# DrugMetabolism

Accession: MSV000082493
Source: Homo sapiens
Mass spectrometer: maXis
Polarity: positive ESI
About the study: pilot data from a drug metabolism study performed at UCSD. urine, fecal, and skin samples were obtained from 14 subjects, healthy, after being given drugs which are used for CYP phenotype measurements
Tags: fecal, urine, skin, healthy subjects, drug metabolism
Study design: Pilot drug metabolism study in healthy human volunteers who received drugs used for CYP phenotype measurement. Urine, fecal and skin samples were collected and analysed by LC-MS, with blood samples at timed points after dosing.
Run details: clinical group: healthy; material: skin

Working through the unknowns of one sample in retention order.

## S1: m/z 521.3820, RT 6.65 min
127.1106:8[C8H15O+] 155.1414:16[C10H19O+] 166.0885:9 200.1649:8 250.2570:16 283.1806:9 327.2616:35[C21H36NaO+] 328.2551:16 347.1805:20 349.2356:28[C19H34NaO4+] 355.2863:82[C21H39O4+] 356.2878:19 357.2973:18[C21H41O4+] 377.2695:72 378.2746:9 459.3096:8 463.5096:9 521.3823:999[precursor]
Annotation: Tentative composition C29H54NaO6+.

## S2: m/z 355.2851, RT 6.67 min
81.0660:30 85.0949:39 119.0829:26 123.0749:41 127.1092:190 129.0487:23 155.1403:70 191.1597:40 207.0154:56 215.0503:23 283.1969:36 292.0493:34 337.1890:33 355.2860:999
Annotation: Tentative composition C21H39O4+. A better scan would help confirm this.

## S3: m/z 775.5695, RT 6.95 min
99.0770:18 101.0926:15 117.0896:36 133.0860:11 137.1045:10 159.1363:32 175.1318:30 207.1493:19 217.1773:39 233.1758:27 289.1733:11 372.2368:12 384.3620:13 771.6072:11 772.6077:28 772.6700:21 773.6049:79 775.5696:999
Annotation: Tentative composition C44H80NaO9+. This ion alone may not settle the call.

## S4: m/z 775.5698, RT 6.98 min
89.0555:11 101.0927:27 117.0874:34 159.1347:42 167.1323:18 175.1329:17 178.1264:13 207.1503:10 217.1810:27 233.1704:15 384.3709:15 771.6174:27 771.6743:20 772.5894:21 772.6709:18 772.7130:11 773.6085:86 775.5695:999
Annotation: Tentative composition C44H80NaO9+. This ion alone may not settle the call.

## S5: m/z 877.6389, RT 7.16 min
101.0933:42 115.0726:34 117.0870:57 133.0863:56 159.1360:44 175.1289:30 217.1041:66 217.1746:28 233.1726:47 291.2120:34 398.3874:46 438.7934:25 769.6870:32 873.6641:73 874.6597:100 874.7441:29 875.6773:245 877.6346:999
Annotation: Formula: undetermined. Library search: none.

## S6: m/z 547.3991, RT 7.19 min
89.0511:33 113.1280:42 131.0682:40[C6H11O3+] 133.0826:64 193.0140:210[C9H5O5+] 194.0181:90 239.1503:40[C10H23O6+] 305.1379:999[C17H21O5+] 306.1455:262 317.1523:33 323.1490:227[C17H23O6+] 324.1578:46 481.8105:33 544.3857:87 544.8940:49
Annotation: Ion C33H55O6+, likely [M+H]+ of C33H54O6; structure open. Likely class: Benzene and substituted derivatives. Estimated probability 0.93.
Chance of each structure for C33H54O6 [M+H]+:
Tris(2-ethylhexyl)trimellitate, CCCCC(CC)COC(=O)c1ccc(C(=O)OCC(CC)CCCC)c(C(=O)OCC(CC)CCCC)c1, p=30%
trioctyl benzene-1,2,4-tricarboxylate, CCCCCCCCOC(=O)c1ccc(C(=O)OCCCCCCCC)c(C(=O)OCCCCCCCC)c1, p=14%
tris(6-methylheptyl) benzene-1,2,4-tricarboxylate, CC(C)CCCCCOC(=O)c1ccc(C(=O)OCCCCCC(C)C)c(C(=O)OCCCCCC(C)C)c1, p=9%
trioctan-2-yl benzene-1,2,4-tricarboxylate, CCCCCCC(C)OC(=O)c1ccc(C(=O)OC(C)CCCCCC)c(C(=O)OC(C)CCCCCC)c1, p=4%
something else, p=43%

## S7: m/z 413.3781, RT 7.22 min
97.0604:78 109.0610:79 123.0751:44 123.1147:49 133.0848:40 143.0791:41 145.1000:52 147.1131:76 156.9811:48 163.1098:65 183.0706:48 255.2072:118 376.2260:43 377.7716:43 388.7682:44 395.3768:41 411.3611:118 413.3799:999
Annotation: Tentative composition C29H49O+.

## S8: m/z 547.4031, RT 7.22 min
113.1281:63 133.0861:67 168.1842:82 179.1803:61[C13H23+] 193.0065:243 212.0958:87 290.1659:63 292.8264:65 305.1402:999[C17H21O5+] 306.1448:178 323.1508:271[C17H23O6+] 324.1580:72 425.7250:85 494.0089:78 544.3952:228 544.5735:72 544.8927:108 545.4177:100
Annotation: Tentative composition C33H55O6+. Likely class: Benzene and substituted derivatives. Estimated probability 0.56.
Chance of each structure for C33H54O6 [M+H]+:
Tris(2-ethylhexyl)trimellitate, CCCCC(CC)COC(=O)c1ccc(C(=O)OCC(CC)CCCC)c(C(=O)OCC(CC)CCCC)c1, p=34%
trioctyl benzene-1,2,4-tricarboxylate, CCCCCCCCOC(=O)c1ccc(C(=O)OCCCCCCCC)c(C(=O)OCCCCCCCC)c1, p=7%
something else, p=59%

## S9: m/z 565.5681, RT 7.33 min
127.0745:33 231.0249:39 281.2987:155 282.2784:933[C18H36NO+] 283.2839:181 299.3077:191 309.3256:192[C20H41N2+] 310.2760:54[C19H36NO2+] 310.3112:987[C20H40NO+] 311.3099:75 312.3162:33 327.3321:98[C20H43N2O+] 328.3444:89 449.2453:43 529.3883:40 545.8243:39 546.6096:35 565.5681:999[precursor]
Annotation: [M+H]+ of C36H72N2O2; probably N-[2-(hexadecanoylamino)ethyl]octadecanamide, CCCCCCCCCCCCCCCCCC(=O)NCCNC(=O)CCCCCCCCCCCCCCC or a near isomer. Estimated probability 0.71.
Chance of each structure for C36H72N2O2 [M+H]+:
N-[2-(hexadecanoylamino)ethyl]octadecanamide, CCCCCCCCCCCCCCCCCC(=O)NCCNC(=O)CCCCCCCCCCCCCCC, p=71%
something else, p=29%

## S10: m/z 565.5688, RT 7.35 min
281.2947:163[C18H37N2+] 282.2805:761[C18H36NO+] 283.2813:159 284.2869:48 299.3048:124[C18H39N2O+] 300.3108:38 303.1487:28 309.3265:156[C20H41N2+] 310.3096:739[C20H40NO+] 311.3112:224 312.3179:59 327.3376:195[C20H43N2O+] 563.2938:25 565.5674:999[precursor]
Annotation: [M+H]+ of C36H72N2O2; probably N-[2-(hexadecanoylamino)ethyl]octadecanamide, CCCCCCCCCCCCCCCCCC(=O)NCCNC(=O)CCCCCCCCCCCCCCC or a near isomer. Estimated probability 0.72.
Chance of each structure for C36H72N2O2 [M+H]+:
N-[2-(hexadecanoylamino)ethyl]octadecanamide, CCCCCCCCCCCCCCCCCC(=O)NCCNC(=O)CCCCCCCCCCCCCCC, p=72%
something else, p=28%

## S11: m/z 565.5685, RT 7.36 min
281.2963:97[C18H37N2+] 282.2804:450[C18H36NO+] 283.2811:130 299.3048:140[C18H39N2O+] 300.3030:27 309.3283:77[C20H41N2+] 310.3109:559[C20H40NO+] 311.3138:125 327.3369:140[C20H43N2O+] 328.3400:28 565.5664:999[precursor]
Annotation: [M+H]+ of C36H72N2O2; probably N-[2-(hexadecanoylamino)ethyl]octadecanamide, CCCCCCCCCCCCCCCCCC(=O)NCCNC(=O)CCCCCCCCCCCCCCC or a near isomer. Likely class: Fatty Acyls. Estimated probability 0.72.
Chance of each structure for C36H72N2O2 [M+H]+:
N-[2-(hexadecanoylamino)ethyl]octadecanamide, CCCCCCCCCCCCCCCCCC(=O)NCCNC(=O)CCCCCCCCCCCCCCC, p=72%
something else, p=28%

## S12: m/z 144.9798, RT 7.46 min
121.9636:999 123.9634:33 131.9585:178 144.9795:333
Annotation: Reads as inorganic or metal-containing ion. A better scan would help confirm this. Estimated probability 0.73.

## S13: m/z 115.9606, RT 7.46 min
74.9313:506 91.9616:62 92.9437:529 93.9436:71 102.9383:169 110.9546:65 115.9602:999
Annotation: Reads as inorganic or metal-containing ion. Estimated probability 0.80.

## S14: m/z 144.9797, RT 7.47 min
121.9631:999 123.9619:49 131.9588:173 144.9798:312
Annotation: Reads as inorganic or metal-containing ion. A better scan would help confirm this. Estimated probability 0.77.

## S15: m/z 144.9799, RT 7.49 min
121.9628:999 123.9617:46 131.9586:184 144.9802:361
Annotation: Reads as inorganic or metal-containing ion. A better scan would help confirm this. Estimated probability 0.76.

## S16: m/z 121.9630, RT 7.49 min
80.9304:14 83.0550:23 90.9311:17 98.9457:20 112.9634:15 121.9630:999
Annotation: Reads as inorganic or metal-containing ion. A better scan would help confirm this. Estimated probability 0.78.

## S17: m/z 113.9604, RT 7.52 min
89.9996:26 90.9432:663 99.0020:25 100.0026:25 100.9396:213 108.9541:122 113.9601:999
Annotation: Reads as inorganic or metal-containing ion. Estimated probability 0.80.

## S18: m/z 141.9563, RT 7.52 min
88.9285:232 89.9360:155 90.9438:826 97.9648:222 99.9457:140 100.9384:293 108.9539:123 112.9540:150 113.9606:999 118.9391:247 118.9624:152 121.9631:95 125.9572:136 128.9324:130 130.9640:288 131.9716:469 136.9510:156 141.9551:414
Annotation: Reads as inorganic or metal-containing ion. Estimated probability 0.80.

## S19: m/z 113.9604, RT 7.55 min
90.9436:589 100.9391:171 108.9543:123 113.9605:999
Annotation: Reads as inorganic or metal-containing ion. Estimated probability 0.80.

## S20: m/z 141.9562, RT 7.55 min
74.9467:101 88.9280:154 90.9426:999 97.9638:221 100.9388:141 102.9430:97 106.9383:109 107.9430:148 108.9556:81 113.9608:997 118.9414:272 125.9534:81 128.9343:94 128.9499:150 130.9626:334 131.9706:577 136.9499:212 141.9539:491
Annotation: Reads as inorganic or metal-containing ion. Estimated probability 0.80.

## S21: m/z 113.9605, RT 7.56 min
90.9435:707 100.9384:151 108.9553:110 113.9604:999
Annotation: Reads as inorganic or metal-containing ion. Estimated probability 0.80.

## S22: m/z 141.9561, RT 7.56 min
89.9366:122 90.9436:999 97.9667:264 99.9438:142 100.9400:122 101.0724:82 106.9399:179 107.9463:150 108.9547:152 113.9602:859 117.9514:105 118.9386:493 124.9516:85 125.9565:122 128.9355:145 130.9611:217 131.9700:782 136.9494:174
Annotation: Reads as inorganic or metal-containing ion. Estimated probability 0.80.

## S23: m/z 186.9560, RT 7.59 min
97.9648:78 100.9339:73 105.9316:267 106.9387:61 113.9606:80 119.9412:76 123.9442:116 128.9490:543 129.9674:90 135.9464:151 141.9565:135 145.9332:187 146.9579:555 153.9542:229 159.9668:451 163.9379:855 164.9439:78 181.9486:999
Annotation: Reads as inorganic or metal-containing ion. Estimated probability 0.80.

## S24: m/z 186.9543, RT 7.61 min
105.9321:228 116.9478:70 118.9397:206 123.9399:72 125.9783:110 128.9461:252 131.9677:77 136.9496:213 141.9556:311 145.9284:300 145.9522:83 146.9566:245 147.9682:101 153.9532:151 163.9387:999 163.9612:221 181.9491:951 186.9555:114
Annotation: Reads as inorganic or metal-containing ion. Estimated probability 0.80.
